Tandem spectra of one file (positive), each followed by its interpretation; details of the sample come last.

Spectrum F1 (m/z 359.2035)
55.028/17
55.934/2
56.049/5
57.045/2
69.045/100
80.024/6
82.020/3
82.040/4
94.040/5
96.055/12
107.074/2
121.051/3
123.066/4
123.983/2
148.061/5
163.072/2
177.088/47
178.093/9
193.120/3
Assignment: By mass alone: 96.055 C4H6N3+, 80.024 C3H2N3+, 69.045 C3H5N2+. Candidate ion formulas, none certain: C14H27N6O5+ 0.17. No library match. Retention 403 s.

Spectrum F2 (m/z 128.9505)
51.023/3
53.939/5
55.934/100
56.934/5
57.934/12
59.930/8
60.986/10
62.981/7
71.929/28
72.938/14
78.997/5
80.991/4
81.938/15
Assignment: Likely inorganic or metal-containing ion. Estimated probability 0.80. Retention 421 s.

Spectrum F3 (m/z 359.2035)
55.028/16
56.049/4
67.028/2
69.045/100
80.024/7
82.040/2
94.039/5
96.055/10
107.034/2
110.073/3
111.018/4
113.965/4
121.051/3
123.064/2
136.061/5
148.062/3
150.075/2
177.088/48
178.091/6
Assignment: By mass alone: 96.055 C4H6N3+, 80.024 C3H2N3+, 69.045 C3H5N2+, 55.028 C2H3N2+. Candidate ion formulas, none certain: C14H27N6O5+ 0.22. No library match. Retention 383 s.

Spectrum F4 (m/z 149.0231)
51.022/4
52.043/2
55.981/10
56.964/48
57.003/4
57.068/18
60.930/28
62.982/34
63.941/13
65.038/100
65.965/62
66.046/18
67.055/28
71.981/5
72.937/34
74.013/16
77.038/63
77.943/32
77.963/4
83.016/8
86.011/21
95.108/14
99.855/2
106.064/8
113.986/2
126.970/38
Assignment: Tentative composition C8H5O3+. Some main peaks are unassigned, so the spectrum may be mixed. Retention 446 s.

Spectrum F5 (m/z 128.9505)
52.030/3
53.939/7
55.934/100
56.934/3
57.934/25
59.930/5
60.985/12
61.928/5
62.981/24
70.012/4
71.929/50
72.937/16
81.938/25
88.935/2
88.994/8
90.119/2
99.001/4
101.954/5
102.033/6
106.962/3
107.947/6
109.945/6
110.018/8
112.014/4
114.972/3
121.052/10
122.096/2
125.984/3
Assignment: Likely inorganic or metal-containing ion. Estimated probability 0.80. Retention 429 s.

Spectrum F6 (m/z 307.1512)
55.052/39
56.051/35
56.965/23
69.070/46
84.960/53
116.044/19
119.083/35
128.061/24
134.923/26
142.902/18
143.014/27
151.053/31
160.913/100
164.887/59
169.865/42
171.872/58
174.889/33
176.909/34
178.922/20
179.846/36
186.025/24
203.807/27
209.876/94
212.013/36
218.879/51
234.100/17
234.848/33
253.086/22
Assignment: Tentative composition C15H24NaO5+. This spectrum alone may not be enough to confirm it. Some main peaks are unassigned, so the spectrum may be mixed. Retention 406 s.

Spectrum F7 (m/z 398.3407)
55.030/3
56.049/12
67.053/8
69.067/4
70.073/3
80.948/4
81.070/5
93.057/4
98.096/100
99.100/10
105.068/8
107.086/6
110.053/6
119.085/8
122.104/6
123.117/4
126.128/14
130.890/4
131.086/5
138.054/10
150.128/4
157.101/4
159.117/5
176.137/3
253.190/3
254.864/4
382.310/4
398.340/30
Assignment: Tentatively Solanidine, CC1CCC2C(C)C3C(CC4C5CC=C6CC(O)CCC6(C)C5CCC43C)N2C1 (C27H43NO, [M+H]+). Likely class: Steroids and steroid derivatives. Estimated probability 0.58. Retention 418 s.
Possible structures (probability): Solanidine, CC1CCC2C(C)C3C(CC4C5CC=C6CC(O)CCC6(C)C5CCC43C)N2C1 as [M+H]+ (0.58); CC1CCC2C(C)C3C(CC4C5CCC6=CC(O)CCC6(C)C5CCC43C)N2C1 as [M+H]+ (0.11); Teinemine, CC1CCC(C(C)C2C(O)CC3C4CC=C5CC(O)CCC5(C)C4CCC32C)NC1 as [M+H-H2O]+ (0.06); none of these (0.25)
Annotated peaks: 56.049 C3H6N+; 67.053 C5H7+; 81.070 C6H9+; 98.096 C6H12N+; 107.086 C8H11+; 119.085 C9H11+; 126.128 C8H16N+; 131.086 C10H11+; 157.101 C12H13+; 159.117 C12H15+; 398.340 C27H44NO+ (precursor)

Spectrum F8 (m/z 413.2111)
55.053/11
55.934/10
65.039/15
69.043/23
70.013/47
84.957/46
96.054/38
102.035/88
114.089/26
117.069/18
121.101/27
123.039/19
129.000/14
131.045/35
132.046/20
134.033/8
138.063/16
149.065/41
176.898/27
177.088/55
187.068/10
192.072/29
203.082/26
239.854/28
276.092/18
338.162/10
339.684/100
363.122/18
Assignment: Tentative composition C15H30N6NaO6+. A better scan would help confirm this. Retention 387 s.

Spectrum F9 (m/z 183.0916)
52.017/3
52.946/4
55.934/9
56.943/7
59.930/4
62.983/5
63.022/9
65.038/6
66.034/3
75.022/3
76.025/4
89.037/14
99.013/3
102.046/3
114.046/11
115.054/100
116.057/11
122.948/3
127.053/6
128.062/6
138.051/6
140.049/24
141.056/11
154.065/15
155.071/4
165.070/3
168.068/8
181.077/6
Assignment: Likely Harman, Cc1nccc2c1[nH]c1ccccc12 (C12H10N2, [M+H]+). Likely class: Harmala alkaloids. Estimated probability 0.78. Retention 396 s.
Possible structures for C12H10N2 [M+H]+ (probability): Harman, Cc1nccc2c1[nH]c1ccccc12 (0.78); none of these (0.22)
Annotated peaks: 63.022 C5H3+; 65.038 C5H5+; 114.046 C9H6+•; 115.054 C9H7+ (C3H4N2 lost); 140.049 C10H6N+ (C2H5N lost); 141.056 C10H7N+•; 154.065 C11H8N+ (CH3N lost)

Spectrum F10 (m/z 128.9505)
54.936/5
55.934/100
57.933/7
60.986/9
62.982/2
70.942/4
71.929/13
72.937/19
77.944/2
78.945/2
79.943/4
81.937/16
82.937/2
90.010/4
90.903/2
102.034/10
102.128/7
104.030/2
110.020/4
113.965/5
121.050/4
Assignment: Likely inorganic or metal-containing ion. Estimated probability 0.80. Retention 395 s.

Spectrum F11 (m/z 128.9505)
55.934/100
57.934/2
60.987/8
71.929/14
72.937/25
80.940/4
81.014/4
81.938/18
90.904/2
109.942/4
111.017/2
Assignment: Likely inorganic or metal-containing ion. Estimated probability 0.80. Retention 393 s.

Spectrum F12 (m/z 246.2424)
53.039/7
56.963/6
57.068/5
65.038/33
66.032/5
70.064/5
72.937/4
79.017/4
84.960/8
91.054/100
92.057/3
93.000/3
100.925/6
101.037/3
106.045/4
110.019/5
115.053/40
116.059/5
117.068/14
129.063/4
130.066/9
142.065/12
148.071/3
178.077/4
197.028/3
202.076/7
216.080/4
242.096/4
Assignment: Tentative composition C14H32NO2+. Retention 390 s.

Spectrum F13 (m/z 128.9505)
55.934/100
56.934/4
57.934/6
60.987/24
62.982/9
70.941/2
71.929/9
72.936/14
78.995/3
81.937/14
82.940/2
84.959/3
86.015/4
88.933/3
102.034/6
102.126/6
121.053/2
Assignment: Likely inorganic or metal-containing ion. Estimated probability 0.80. Retention 389 s.

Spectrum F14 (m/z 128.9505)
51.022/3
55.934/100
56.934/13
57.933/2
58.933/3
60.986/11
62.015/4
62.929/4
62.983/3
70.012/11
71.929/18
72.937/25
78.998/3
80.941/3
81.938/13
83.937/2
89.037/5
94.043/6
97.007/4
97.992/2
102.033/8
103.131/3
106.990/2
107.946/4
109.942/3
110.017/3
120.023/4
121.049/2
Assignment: Likely inorganic or metal-containing ion. Estimated probability 0.80. Retention 432 s.

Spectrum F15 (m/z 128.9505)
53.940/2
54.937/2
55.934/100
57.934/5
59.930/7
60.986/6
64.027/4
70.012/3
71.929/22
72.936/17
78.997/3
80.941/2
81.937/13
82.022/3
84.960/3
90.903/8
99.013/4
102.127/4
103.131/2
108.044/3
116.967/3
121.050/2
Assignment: Likely inorganic or metal-containing ion. Estimated probability 0.80. Retention 398 s.

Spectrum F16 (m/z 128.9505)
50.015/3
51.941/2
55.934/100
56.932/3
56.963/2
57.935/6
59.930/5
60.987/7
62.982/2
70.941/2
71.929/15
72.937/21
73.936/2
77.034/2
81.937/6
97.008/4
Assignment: Likely inorganic or metal-containing ion. Estimated probability 0.80. Retention 415 s.

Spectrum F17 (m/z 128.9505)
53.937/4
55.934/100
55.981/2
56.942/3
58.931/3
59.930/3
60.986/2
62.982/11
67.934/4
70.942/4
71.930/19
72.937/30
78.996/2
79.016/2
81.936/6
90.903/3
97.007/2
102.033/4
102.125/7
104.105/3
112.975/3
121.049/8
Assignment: Likely inorganic or metal-containing ion. Estimated probability 0.80. Retention 426 s.

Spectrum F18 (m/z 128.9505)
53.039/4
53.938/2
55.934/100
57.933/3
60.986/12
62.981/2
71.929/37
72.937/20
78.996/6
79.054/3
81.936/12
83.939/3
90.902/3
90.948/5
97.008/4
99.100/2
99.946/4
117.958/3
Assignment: Likely inorganic or metal-containing ion. Estimated probability 0.80. Retention 412 s.

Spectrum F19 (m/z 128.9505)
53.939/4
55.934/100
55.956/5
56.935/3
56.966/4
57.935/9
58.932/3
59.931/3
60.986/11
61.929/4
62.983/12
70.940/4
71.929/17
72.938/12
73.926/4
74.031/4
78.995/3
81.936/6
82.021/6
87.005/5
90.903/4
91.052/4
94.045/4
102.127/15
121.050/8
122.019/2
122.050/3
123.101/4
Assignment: Likely inorganic or metal-containing ion. Estimated probability 0.80. Retention 408 s.

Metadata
Listed for the study as a whole: bacterial community associated with wheatgrass, Agropyron cristatum
MS platform: Agilent iFunnel 6550 Q-ToF LC/MS System
Study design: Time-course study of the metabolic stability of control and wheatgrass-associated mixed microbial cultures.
Material: mixed microbial culture
Project: Metabolic output from Wheatgrass Mixed Microbial Culture
Repository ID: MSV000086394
